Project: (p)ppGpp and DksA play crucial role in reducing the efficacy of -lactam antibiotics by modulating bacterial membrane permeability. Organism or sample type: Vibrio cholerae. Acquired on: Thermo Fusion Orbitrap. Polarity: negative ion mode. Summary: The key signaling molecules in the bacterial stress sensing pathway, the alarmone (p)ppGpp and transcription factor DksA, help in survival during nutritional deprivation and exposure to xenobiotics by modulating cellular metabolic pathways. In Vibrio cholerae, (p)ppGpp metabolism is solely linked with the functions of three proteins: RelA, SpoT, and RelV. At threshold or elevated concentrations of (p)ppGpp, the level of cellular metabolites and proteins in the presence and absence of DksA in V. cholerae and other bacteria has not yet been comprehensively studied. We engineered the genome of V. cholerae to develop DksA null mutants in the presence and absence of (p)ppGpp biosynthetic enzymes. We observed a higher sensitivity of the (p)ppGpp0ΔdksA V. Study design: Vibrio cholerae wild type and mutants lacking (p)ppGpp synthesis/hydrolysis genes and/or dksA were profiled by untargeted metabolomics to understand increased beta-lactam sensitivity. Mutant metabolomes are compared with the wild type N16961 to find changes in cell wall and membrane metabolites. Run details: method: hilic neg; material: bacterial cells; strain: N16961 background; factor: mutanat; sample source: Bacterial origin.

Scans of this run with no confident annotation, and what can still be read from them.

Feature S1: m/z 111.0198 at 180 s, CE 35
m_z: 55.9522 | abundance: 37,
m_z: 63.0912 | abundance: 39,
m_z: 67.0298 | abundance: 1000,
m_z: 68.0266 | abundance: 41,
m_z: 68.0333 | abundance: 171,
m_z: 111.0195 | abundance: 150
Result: Neutral losses: CO2 to 67.0298. The ion is C4H3N2O2-. A better scan would help confirm this. The spectrum may be mixed.

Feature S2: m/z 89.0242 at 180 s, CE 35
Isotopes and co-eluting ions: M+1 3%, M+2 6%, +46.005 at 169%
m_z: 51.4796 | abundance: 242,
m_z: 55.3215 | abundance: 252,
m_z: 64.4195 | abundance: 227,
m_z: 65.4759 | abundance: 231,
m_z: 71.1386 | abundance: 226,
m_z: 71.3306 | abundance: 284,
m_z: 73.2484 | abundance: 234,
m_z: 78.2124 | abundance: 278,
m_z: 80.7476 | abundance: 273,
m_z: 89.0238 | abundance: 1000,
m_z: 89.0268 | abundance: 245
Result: The ion is C3H5O3-. A better scan would help confirm this. Much of the strong signal is not assigned to this ion.

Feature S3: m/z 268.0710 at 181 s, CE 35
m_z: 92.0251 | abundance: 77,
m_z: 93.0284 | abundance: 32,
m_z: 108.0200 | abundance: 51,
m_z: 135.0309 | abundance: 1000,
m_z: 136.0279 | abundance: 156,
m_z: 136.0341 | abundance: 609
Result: Unassigned. The spectrum may be mixed.
